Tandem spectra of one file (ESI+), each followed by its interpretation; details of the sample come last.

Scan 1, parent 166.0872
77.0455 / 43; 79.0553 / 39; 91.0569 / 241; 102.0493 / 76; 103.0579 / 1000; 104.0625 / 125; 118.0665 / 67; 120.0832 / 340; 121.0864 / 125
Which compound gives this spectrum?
Ion formula probably C9H12NO2+. Some main peaks are unassigned, so the spectrum may be mixed. RT = 25 s

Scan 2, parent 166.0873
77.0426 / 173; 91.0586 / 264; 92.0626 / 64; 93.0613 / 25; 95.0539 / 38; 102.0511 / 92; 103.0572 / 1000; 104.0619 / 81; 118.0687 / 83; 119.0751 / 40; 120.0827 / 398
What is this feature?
Ion formula probably C9H12NO2+. Some main peaks are unassigned, so the spectrum may be mixed. RT = 26 s

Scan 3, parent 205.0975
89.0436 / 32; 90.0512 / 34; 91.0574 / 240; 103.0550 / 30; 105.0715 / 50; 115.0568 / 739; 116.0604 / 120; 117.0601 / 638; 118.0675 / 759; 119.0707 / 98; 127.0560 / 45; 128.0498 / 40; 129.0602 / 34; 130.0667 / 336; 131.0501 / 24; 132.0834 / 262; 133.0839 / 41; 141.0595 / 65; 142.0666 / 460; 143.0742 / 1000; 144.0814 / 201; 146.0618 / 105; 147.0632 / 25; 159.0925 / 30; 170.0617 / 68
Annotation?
Ion formula probably C11H13N2O2+. This scan alone may not settle the call. Some main peaks are unassigned, so the spectrum may be mixed. RT = 40 s

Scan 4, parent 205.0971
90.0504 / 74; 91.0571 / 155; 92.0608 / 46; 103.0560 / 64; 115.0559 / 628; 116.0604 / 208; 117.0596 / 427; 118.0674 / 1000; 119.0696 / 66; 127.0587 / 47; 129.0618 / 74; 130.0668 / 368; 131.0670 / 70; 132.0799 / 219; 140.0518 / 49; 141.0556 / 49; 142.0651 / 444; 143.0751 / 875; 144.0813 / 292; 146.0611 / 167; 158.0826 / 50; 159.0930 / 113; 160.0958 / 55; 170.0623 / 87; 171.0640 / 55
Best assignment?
Ion formula probably C11H13N2O2+. This scan alone may not settle the call. Some main peaks are unassigned, so the spectrum may be mixed. RT = 42 s

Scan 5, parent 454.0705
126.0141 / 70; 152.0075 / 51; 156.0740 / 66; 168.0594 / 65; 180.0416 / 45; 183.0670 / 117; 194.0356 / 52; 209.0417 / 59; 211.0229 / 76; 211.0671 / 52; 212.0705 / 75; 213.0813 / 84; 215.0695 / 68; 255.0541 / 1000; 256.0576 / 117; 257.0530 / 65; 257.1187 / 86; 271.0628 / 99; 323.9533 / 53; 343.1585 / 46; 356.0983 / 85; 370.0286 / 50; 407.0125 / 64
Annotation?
[M+H]+ of C13H19N5O9S2; best candidate, uncertain: SQ 26, CC(NS(=O)(=O)O)C(NC(=O)C(=NOC(C)(C)C(=O)O)c1csc(N)n1)C(=O)O. This scan alone may not settle the call. Confidence 0.51. RT = 140 s.
Annotated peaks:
- 168.0594 C7H10N3S+
- 209.0417 C6H13N2O2S2+
- 211.0229 C9H7O6+
- 257.0530 C9H13N4OS2+
- 370.0286 C12H12N5O5S2+
Structure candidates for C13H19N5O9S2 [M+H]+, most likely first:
- SQ 26, CC(NS(=O)(=O)O)C(NC(=O)C(=NOC(C)(C)C(=O)O)c1csc(N)n1)C(=O)O (0.51)
- other (0.49)

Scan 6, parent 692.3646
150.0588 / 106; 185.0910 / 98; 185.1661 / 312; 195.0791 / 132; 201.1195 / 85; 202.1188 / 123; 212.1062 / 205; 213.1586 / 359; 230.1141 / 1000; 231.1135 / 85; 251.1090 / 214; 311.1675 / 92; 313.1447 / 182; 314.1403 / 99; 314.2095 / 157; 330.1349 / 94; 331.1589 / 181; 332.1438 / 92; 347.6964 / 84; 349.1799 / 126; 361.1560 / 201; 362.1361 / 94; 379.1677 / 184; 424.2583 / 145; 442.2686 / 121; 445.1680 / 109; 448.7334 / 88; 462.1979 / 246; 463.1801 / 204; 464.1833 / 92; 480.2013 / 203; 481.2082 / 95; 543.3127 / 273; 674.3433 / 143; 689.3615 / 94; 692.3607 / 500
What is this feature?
Likely formula C29H53N7O10S ([M+H]+, ion C29H54N7O10S+). Confidence 0.75. RT = 168 s.
Annotated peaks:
- 150.0588 C5H12NO2S+
- 185.0910 C8H13N2O3+
- 202.1188 C8H16N3O3+
- 213.1586 C11H21N2O2+
- 231.1135 C13H15N2O2+
- 424.2583 C17H38N5O5S+
- 442.2686 C17H40N5O6S+
- 462.1979 C13H32N7O9S+
- 480.2013 C19H34N3O9S+
- 692.3607 precursor
Structure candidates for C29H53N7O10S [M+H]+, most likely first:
- CCC(C)C(N)C(=O)NC(C(=O)NC(C(=O)NC(CCC(N)=O)C(=O)NC(C(=O)NC(CCSC)C(=O)O)C(C)O)C(C)O)C(C)C (0.38)
- other (0.62)

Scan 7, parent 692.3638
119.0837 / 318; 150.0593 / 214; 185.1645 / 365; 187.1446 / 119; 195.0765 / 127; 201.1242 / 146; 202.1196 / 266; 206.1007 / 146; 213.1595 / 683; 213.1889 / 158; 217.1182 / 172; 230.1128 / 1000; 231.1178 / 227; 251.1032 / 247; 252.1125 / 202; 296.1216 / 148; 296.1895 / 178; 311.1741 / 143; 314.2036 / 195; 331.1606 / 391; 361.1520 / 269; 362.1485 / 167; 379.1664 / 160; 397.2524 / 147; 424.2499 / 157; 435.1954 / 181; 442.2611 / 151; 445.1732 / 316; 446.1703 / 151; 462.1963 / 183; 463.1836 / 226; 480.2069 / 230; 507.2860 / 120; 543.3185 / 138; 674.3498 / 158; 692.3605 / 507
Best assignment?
Likely formula C29H53N7O10S ([M+H]+, ion C29H54N7O10S+). Confidence 0.75. RT = 169 s.
Annotated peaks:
- 185.1645 C10H21N2O+
- 187.1446 C9H19N2O2+
- 195.0765 C9H11N2O3+
- 201.1242 C9H17N2O3+
- 213.1595 C11H21N2O2+
- 230.1128 C9H16N3O4+
- 296.1216 C17H18N3S+
- 314.2036 C10H28N5O6+
- 446.1703 C17H28N5O7S+
- 674.3498 C29H52N7O9S+
- 692.3605 precursor
Structure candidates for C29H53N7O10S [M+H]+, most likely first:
- CCC(C)C(N)C(=O)NC(C(=O)NC(C(=O)NC(CCC(N)=O)C(=O)NC(C(=O)NC(CCSC)C(=O)O)C(C)O)C(C)O)C(C)C (0.38)
- other (0.62)

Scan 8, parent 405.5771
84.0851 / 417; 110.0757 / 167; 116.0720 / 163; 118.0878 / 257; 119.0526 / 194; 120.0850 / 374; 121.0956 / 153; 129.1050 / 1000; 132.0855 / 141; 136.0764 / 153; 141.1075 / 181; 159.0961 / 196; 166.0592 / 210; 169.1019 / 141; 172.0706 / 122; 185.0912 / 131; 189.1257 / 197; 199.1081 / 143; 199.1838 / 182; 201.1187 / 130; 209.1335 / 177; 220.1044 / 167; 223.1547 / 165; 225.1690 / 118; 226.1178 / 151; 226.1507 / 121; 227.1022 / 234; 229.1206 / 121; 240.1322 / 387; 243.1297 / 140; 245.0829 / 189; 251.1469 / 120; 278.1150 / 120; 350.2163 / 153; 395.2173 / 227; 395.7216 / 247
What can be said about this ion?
Small ions: 172.0706 C6H10N3O3+, 169.1019 C13H13+, 136.0764 C8H10NO+. RT = 171 s

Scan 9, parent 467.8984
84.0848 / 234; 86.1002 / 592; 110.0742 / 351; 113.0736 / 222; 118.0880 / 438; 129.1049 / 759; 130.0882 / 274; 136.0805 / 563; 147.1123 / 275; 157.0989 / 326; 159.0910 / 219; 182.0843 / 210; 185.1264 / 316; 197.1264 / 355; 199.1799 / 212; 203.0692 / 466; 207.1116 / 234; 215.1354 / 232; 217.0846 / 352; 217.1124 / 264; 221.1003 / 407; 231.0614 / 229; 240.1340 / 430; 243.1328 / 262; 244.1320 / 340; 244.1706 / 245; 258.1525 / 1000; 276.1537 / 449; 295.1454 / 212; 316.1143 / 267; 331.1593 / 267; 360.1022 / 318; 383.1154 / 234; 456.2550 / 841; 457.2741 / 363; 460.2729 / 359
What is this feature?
Small ions: 159.0910 C10H11N2+, 147.1123 C6H15N2O2+. RT = 172 s

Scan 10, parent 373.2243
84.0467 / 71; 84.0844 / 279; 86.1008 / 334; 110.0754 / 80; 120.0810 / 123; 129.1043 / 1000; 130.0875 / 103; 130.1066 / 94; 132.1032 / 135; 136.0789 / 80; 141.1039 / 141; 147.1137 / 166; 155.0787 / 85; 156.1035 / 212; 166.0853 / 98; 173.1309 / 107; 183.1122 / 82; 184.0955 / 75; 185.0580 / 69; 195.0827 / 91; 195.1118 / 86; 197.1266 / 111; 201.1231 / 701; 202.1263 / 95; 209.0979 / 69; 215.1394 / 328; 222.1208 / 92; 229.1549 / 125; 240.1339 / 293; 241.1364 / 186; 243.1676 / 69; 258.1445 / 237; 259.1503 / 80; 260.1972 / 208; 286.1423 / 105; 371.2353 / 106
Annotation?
Small ions: 120.0810 C8H10N+. RT = 173 s

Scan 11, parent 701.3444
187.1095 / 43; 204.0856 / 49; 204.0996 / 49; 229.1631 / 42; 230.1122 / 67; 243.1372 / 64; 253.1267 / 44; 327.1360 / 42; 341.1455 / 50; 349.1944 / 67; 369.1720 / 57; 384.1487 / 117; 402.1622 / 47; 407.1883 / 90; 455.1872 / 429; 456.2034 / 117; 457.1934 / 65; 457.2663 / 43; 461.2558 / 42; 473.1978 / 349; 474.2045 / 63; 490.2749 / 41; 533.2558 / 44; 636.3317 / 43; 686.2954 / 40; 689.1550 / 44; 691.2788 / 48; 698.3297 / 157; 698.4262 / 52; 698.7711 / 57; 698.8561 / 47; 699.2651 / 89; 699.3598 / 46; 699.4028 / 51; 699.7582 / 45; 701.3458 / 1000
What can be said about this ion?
Ranked ion formulas (unconfirmed): C40H47F2N4O5+ (80% of fragment height). RT = 174 s

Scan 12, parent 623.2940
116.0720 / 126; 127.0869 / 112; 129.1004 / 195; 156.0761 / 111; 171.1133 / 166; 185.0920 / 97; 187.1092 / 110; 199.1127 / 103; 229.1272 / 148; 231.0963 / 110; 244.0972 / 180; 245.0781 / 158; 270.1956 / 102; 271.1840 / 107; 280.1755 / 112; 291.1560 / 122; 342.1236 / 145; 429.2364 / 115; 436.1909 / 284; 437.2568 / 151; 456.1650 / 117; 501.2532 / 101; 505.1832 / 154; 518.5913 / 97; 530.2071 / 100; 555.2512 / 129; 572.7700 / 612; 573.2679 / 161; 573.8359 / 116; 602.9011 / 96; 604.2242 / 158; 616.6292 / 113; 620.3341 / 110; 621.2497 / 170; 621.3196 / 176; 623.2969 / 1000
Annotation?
Small ions: 156.0761 C6H10N3O2+, 127.0869 C6H11N2O+. RT = 180 s

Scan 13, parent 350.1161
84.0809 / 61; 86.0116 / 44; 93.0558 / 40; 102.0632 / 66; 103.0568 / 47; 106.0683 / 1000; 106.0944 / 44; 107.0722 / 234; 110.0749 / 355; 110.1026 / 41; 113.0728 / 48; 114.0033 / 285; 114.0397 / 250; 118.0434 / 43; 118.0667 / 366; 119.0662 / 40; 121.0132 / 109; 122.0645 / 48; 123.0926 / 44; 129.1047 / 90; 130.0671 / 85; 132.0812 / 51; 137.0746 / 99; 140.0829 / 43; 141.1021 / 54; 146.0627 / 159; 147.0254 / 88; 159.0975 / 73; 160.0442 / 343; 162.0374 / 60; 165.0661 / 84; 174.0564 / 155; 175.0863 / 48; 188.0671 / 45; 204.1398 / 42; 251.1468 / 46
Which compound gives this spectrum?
Composition C16H20N3O4S+; not identified further. This scan alone may not settle the call. RT = 181 s

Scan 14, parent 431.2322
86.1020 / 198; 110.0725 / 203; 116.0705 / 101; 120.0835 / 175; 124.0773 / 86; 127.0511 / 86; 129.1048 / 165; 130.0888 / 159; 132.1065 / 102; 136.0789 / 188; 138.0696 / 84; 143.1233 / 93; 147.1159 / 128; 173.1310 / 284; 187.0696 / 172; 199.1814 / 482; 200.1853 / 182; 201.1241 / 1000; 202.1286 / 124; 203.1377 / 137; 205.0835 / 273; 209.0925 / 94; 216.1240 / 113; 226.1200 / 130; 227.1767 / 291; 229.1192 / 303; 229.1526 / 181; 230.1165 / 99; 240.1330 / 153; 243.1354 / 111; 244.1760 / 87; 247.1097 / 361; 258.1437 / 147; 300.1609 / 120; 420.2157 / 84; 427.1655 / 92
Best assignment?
Small ions: 147.1159 C11H15+, 116.0705 C5H10NO2+. RT = 182 s

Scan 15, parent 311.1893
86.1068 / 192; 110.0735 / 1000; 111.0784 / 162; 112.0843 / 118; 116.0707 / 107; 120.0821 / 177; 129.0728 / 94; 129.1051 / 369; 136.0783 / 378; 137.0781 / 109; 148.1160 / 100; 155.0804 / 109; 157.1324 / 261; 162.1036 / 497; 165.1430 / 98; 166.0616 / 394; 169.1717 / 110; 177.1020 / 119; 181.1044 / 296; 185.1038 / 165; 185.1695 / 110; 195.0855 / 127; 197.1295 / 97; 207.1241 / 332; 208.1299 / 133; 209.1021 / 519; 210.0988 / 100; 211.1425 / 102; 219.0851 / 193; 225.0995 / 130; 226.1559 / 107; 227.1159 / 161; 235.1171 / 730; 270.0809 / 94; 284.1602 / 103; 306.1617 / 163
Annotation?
Unknown. RT = 188 s

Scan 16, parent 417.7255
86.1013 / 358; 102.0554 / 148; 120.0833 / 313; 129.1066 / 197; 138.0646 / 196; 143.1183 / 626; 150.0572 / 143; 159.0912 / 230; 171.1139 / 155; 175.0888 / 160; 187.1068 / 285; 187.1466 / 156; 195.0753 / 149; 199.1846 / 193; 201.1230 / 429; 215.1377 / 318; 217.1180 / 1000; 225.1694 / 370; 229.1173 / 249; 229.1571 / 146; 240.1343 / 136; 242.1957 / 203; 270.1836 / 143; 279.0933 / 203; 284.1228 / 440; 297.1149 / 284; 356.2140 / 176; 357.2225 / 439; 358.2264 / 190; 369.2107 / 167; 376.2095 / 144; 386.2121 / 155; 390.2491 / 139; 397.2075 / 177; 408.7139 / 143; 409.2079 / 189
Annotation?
Small ions: 159.0912 C10H11N2+, 143.1183 C7H15N2O+, 102.0554 C4H8NO2+. RT = 190 s

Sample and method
Source: Homo sapiens
Mass spectrometer: maXis
Sample metadata: material: sputum; clinical group: cystic fibrosis; method: Bruker maXis Impact II, C18 reversed-phase LC-MS/MS; extract: ethyl acetate and methanol
Study: Longitudinal CF Sputum Samples
Tags: Cystic Fibrosis
